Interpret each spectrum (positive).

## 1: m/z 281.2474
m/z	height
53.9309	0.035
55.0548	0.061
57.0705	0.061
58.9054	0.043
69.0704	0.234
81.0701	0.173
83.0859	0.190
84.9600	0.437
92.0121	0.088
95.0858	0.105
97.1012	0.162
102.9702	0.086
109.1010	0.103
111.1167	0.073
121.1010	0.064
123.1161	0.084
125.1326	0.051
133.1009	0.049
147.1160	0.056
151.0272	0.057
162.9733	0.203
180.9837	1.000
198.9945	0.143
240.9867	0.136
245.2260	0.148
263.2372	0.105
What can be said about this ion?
Losses from the precursor: H2O to 263.2372, 2 H2O to 245.2260. Fragments with one fitting formula: 125.1326 C9H17+, 121.1010 C9H13+, 111.1167 C8H15+, 109.1010 C8H13+, 97.1012 C7H13+, 95.0858 C7H11+, 83.0859 C6H11+, 81.0701 C6H9+, 69.0704 C5H9+, 57.0705 C4H9+, 55.0548 C4H7+. No confident formula. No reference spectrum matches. RT = 4.9 min

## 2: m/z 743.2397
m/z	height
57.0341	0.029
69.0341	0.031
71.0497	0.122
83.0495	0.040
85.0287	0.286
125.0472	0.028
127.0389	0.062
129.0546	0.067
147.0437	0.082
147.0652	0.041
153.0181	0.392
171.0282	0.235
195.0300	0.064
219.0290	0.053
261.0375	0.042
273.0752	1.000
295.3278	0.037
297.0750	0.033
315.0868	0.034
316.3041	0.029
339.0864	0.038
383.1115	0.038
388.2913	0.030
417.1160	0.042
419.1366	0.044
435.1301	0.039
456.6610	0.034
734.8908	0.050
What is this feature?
Tentatively CC1OC(OC2C(Oc3cc(O)c4c(c3)OC(c3ccc(O)cc3)CC4=O)OC(CO)C(O)C2O)C(OC2OC(CO)C(O)C(O)C2O)C(O)C1O or a related isomer (C33H42O19, [M+H]+). Likely class: Flavonoids. RT = 1.6 min.
Peak assignments: m/z 71.0497 C4H7O+; m/z 85.0287 C4H5O2+; m/z 127.0389 C6H7O3+; m/z 129.0546 C6H9O3+; m/z 147.0437 C9H7O2+; m/z 147.0652 C6H11O4+; m/z 153.0181 C7H5O4+; m/z 171.0282 C7H7O5+; m/z 195.0300 C9H7O5+; m/z 219.0290 C11H7O5+; m/z 261.0375 C13H9O6+; m/z 273.0752 C15H13O5+; m/z 417.1160 C21H21O9+

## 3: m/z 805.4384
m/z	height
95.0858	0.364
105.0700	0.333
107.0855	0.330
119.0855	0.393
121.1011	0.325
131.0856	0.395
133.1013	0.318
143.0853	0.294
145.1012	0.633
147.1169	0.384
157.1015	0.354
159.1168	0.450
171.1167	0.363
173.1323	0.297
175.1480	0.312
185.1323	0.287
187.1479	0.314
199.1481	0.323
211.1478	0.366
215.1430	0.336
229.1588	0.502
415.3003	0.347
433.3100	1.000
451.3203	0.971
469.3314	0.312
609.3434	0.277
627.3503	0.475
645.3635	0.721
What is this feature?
Fragments with one fitting formula: 171.1167 C13H15+, 159.1168 C12H15+, 157.1015 C12H13+, 147.1169 C11H15+, 145.1012 C11H13+, 143.0853 C11H11+, 133.1013 C10H13+, 131.0856 C10H11+, 121.1011 C9H13+, 119.0855 C9H11+, 107.0855 C8H11+, 105.0700 C8H9+, 95.0858 C7H11+. No confident formula. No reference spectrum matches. RT = 3.5 min

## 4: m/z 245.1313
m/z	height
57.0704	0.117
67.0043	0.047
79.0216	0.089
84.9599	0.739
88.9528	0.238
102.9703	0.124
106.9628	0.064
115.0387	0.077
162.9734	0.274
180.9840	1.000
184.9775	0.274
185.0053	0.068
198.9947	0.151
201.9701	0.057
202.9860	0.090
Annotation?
Fragments with one fitting formula: 57.0704 C4H9+. No confident formula. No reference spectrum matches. RT = 4.6 min

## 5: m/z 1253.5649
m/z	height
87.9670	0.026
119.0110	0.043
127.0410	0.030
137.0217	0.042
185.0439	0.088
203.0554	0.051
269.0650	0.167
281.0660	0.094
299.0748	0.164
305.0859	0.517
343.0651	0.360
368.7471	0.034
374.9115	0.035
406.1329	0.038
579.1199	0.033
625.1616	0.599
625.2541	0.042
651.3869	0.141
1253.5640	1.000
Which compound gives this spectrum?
Ion formula C59H90NaO27+; adduct and structure open. Another ion of the same compound would help confirm this. RT = 3.4 min.
Peak assignments: m/z 119.0110 C5H4NaO2+; m/z 137.0217 C5H6NaO3+; m/z 185.0439 C8H9O5+; m/z 203.0554 C8H11O6+; m/z 281.0660 C13H13O7+; m/z 374.9115 CH4NaO21+; m/z 1253.5640 precursor

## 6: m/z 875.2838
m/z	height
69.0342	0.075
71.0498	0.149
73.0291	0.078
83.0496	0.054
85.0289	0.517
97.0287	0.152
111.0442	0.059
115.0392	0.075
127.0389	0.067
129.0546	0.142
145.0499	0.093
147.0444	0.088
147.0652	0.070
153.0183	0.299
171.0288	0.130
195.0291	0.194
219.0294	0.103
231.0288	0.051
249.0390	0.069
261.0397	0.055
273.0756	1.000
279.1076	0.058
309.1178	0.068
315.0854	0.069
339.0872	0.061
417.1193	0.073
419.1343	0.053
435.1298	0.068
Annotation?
Tentatively CC1OC(OC2C(Oc3cc(O)c4c(c3)OC(c3ccc(O)cc3)CC4=O)OC(COC3OCC(O)C(O)C3O)C(O)C2O)C(OC2OC(CO)C(O)C(O)C2O)C(O)C1O or a related isomer (C38H50O23, [M+H]+). Likely class: Flavonoids. RT = 1.5 min.
Ranked candidates for C38H50O23 [M+H]+: 0.10 CC1OC(OC2C(Oc3cc(O)c4c(c3)OC(c3ccc(O)cc3)CC4=O)OC(COC3OCC(O)C(O)C3O)C(O)C2O)C(OC2OC(CO)C(O)C(O)C2O)C(O)C1O; 0.90 none of these
Peak assignments: m/z 69.0342 C4H5O+; m/z 71.0498 C4H7O+; m/z 73.0291 C3H5O2+; m/z 83.0496 C5H7O+; m/z 85.0289 C4H5O2+; m/z 97.0287 C5H5O2+; m/z 111.0442 C6H7O2+; m/z 115.0392 C5H7O3+; m/z 127.0389 C6H7O3+; m/z 129.0546 C6H9O3+; m/z 145.0499 C6H9O4+; m/z 147.0444 C9H7O2+; m/z 147.0652 C6H11O4+; m/z 153.0183 C7H5O4+; m/z 171.0288 C7H7O5+; m/z 195.0291 C9H7O5+; m/z 219.0294 C11H7O5+; m/z 231.0288 C12H7O5+; m/z 249.0390 C12H9O6+; m/z 261.0397 C13H9O6+; m/z 273.0756 C15H13O5+; m/z 279.1076 C11H19O8+; m/z 309.1178 C12H21O9+; m/z 315.0854 C17H15O6+; m/z 339.0872 C19H15O6+; m/z 417.1193 C21H21O9+; m/z 419.1343 C21H23O9+; m/z 435.1298 C21H23O10+

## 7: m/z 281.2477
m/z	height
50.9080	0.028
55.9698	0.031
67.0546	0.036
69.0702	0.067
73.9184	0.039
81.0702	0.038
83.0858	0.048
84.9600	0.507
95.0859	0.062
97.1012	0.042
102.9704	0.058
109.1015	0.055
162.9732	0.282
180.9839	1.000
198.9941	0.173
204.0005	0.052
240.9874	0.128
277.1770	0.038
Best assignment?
Tentative composition C18H33O2+. This spectrum alone may not be enough to confirm it. Some main peaks are unassigned, so the spectrum may be mixed. RT = 4.2 min

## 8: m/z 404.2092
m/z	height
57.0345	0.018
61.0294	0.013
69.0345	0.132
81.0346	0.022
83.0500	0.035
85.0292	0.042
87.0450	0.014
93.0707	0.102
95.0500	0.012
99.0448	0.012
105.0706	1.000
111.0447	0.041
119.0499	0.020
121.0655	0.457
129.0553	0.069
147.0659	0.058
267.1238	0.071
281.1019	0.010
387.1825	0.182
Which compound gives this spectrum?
C22H30NO6+; most likely C22H26O6 as [M+NH4]+. No structure assigned. This scan alone may not settle the call. RT = 3.4 min.
Ranked candidates for C22H26O6 [M+NH4]+: 0.42 Cc1ccc(C2OC3COC(c4ccc(C)cc4)OC3C(C(O)CO)O2)cc1; 0.08 Cc1ccc(C2OCC(C(O)C(O)C3COC(c4ccc(C)cc4)O3)O2)cc1; 0.04 Cc1ccccc1C1OC2COC(c3ccccc3C)OC2C(C(O)CO)O1; 0.03 Cc1ccc(C2OCC(C3OC(c4ccc(C)cc4)OC3C(O)CO)O2)cc1; 0.43 none of these
Peak assignments: m/z 69.0345 C4H5O+; m/z 85.0292 C4H5O2+; m/z 93.0707 C7H9+; m/z 105.0706 C8H9+; m/z 111.0447 C6H7O2+; m/z 121.0655 C8H9O+; m/z 129.0553 C6H9O3+; m/z 147.0659 C6H11O4+; m/z 267.1238 C14H19O5+; m/z 387.1825 C22H27O6+ loss of NH3

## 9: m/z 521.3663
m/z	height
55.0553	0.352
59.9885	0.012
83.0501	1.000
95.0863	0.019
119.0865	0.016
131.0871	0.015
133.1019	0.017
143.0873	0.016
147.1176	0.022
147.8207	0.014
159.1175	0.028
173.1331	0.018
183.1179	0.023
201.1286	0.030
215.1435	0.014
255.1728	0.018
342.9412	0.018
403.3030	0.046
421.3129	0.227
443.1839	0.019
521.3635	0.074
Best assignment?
Fragments with one fitting formula: 83.0501 C5H7O+, 55.0553 C4H7+. Tentative formulas, best first: C27H53O9+, score 0.28. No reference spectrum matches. RT = 3.4 min

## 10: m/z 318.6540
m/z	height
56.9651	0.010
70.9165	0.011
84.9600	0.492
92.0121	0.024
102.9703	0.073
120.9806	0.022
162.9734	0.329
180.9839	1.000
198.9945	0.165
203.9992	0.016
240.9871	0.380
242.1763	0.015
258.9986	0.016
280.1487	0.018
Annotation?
Reads as inorganic or metal-containing ion. RT = 4.5 min

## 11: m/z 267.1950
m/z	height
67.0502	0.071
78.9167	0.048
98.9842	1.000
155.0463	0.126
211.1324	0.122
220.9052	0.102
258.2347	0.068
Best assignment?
Tentative composition C16H27O3+. This spectrum alone may not be enough to confirm it. Some main peaks are unassigned, so the spectrum may be mixed. RT = 4.4 min

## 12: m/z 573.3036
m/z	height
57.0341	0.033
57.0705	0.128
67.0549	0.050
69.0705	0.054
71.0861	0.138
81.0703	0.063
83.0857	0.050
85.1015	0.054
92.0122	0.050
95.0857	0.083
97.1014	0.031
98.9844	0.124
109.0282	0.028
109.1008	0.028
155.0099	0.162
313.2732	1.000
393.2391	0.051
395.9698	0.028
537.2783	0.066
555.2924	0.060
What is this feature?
Likely the lipid LPI 16:0 (C25H49O12P, [M+H]+). RT = 4.9 min.
Peak assignments: m/z 57.0705 C4H9+; m/z 67.0549 C5H7+; m/z 69.0705 C5H9+; m/z 71.0861 C5H11+; m/z 81.0703 C6H9+; m/z 83.0857 C6H11+; m/z 85.1015 C6H13+; m/z 95.0857 C7H11+; m/z 98.9844 H4O4P+; m/z 155.0099 C3H8O5P+; m/z 313.2732 C19H37O3+; m/z 393.2391 C19H38O6P+; m/z 537.2783 C25H46O10P+ loss of 2 H2O; m/z 555.2924 C25H48O11P+ loss of H2O

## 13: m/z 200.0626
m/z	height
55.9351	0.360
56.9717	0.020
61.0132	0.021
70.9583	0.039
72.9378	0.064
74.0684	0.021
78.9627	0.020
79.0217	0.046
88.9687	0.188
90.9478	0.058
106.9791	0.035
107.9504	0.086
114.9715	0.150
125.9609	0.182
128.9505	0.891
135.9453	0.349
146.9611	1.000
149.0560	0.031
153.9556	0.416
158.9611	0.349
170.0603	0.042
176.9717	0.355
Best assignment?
Reads as inorganic or metal-containing ion. RT = 2.7 min

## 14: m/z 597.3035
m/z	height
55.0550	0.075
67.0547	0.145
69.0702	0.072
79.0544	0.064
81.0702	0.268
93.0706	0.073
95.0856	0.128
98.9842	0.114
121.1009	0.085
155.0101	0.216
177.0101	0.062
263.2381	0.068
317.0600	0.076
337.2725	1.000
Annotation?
Tentatively the lipid LPI 18:2 (C27H49O12P, [M+H]+). RT = 4.6 min.
Peak assignments: m/z 55.0550 C4H7+; m/z 67.0547 C5H7+; m/z 69.0702 C5H9+; m/z 79.0544 C6H7+; m/z 81.0702 C6H9+; m/z 93.0706 C7H9+; m/z 95.0856 C7H11+; m/z 98.9842 H4O4P+; m/z 121.1009 C9H13+; m/z 155.0101 C3H8O5P+; m/z 263.2381 C18H31O+; m/z 337.2725 C21H37O3+

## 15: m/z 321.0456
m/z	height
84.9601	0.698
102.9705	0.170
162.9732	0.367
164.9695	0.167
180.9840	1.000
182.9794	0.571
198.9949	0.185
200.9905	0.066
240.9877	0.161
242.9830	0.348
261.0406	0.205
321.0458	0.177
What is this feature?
Reads as inorganic or metal-containing ion. RT = 1.8 min

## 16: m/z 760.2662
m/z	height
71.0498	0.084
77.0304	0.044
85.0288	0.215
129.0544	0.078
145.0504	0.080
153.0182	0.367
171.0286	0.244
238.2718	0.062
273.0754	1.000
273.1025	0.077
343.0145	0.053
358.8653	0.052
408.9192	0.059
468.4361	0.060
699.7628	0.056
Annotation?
Tentatively CC1OC(OC2C(Oc3cc(O)c4c(c3)OC(c3ccc(OC5OC(CO)C(O)C(O)C5O)cc3)CC4=O)OC(CO)C(O)C2O)C(O)C(O)C1O or a related isomer (C33H42O19, [M+NH4]+). Likely class: Flavonoids. RT = 1.6 min.
Ranked candidates for C33H42O19 [M+NH4]+: 0.09 CC1OC(OCC2OC(Oc3cc(O)c4c(c3)OC(c3ccc(OC5OC(CO)C(O)C(O)C5O)cc3)CC4=O)C(O)C(O)C2O)C(O)C(O)C1O; 0.08 CC1OC(OC2C(Oc3cc(O)c4c(c3)OC(c3ccc(OC5OC(CO)C(O)C(O)C5O)cc3)CC4=O)OC(CO)C(O)C2O)C(O)C(O)C1O; 0.05 CC1OC(OC2C(Oc3cc(O)c4c(c3)OC(c3ccc(O)cc3)CC4=O)OC(CO)C(O)C2O)C(O)C(O)C1OC1OC(CO)C(O)C(O)C1O; 0.03 CC1OC(OCC2OC(Oc3cc(O)c4c(c3)OC(c3ccc(O)cc3)CC4=O)C(OC3OC(CO)C(O)C(O)C3O)C(O)C2O)C(O)C(O)C1O (in silico); 0.75 none of these
Peak assignments: m/z 71.0498 C4H7O+; m/z 85.0288 C4H5O2+; m/z 129.0544 C6H9O3+; m/z 145.0504 C6H9O4+; m/z 153.0182 C7H5O4+; m/z 171.0286 C7H7O5+; m/z 273.0754 C15H13O5+; m/z 343.0145 C9H11O14+

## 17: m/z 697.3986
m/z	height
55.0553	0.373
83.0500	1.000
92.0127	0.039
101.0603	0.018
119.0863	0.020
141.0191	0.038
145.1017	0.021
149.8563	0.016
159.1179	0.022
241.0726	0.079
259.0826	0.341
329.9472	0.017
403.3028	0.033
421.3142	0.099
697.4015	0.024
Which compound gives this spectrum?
Fragments with one fitting formula: 83.0500 C5H7O+, 55.0553 C4H7+. No confident formula. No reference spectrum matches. RT = 3.4 min

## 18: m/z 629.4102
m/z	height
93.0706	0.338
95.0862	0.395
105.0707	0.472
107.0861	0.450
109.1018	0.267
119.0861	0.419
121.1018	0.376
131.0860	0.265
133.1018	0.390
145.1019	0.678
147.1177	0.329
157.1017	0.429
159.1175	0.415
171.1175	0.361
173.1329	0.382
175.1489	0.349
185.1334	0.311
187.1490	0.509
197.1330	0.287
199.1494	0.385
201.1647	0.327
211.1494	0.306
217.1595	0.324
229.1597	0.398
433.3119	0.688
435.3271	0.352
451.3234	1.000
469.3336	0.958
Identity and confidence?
Fragments with one fitting formula: 173.1329 C13H17+, 171.1175 C13H15+, 159.1175 C12H15+, 157.1017 C12H13+, 147.1177 C11H15+, 145.1019 C11H13+, 133.1018 C10H13+, 131.0860 C10H11+, 121.1018 C9H13+, 119.0861 C9H11+, 109.1018 C8H13+, 107.0861 C8H11+, 105.0707 C8H9+, 95.0862 C7H11+, 93.0706 C7H9+. No confident formula. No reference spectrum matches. RT = 3.5 min

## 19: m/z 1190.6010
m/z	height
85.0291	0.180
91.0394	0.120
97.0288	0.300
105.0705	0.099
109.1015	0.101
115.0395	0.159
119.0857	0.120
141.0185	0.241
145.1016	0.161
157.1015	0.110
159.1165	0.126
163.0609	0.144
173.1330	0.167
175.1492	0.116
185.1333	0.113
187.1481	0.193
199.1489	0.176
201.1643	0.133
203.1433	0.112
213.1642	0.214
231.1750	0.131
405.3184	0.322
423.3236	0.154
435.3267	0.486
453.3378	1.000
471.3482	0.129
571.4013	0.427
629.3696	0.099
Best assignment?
C57H92NO25+; most likely C57H88O25 as [M+NH4]+. No structure assigned. RT = 3.5 min.
Ranked candidates for C57H88O25 [M+NH4]+: 0.30 assamsaponins A, CC=C(C)C(=O)OC1CC(C)(C)CC2C3=CCC4C5(C)CCC(OC6OC(C(=O)O)C(O)C(OC7OCC(O)C(O)C7OC7OCC(O)C(O)C7O)C6OC6OC(CO)C(O)C(O)C6O)C(C)(C=O)C5CCC4(C)C3(C)CC(O)C12CO; 0.06 CC=C(C)C(=O)OC1(O)C(C)(C)CC2C3=CCC4C5(C)CCC(OC6OC(C(=O)O)C(O)C(OC7OC(CO)C(O)C7OC7OC(CO)C(O)C(O)C7O)C6O)C(C)(C)C5CCC4(C)C3(C)C(O)C(O)C2(CO)C1(O)OC(=O)C(C)=CC; 0.64 none of these
Peak assignments: m/z 85.0291 C4H5O2+; m/z 91.0394 C3H7O3+; m/z 97.0288 C5H5O2+; m/z 105.0705 C8H9+; m/z 109.1015 C8H13+; m/z 115.0395 C5H7O3+; m/z 119.0857 C9H11+; m/z 141.0185 C6H5O4+; m/z 145.1016 C11H13+; m/z 157.1015 C12H13+; m/z 159.1165 C12H15+; m/z 163.0609 C6H11O5+; m/z 173.1330 C13H17+; m/z 175.1492 C13H19+; m/z 185.1333 C14H17+; m/z 187.1481 C14H19+; m/z 199.1489 C15H19+; m/z 201.1643 C15H21+; m/z 203.1433 C14H19O+; m/z 213.1642 C16H21+; m/z 231.1750 C16H23O+; m/z 423.3236 C29H43O2+; m/z 435.3267 C30H43O2+; m/z 453.3378 C30H45O3+; m/z 471.3482 C30H47O4+

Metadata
Instrument: LTQ Orbitrap
Preparation in this study: Purified compounds analysed on an LTQ Orbitrap in positive mode.
Run details: method: LTQ Orbitrap, positive mode; run type: standard; material: purified plant natural compounds
Title: MSMS-Chooser-[PF077-STDS-01]
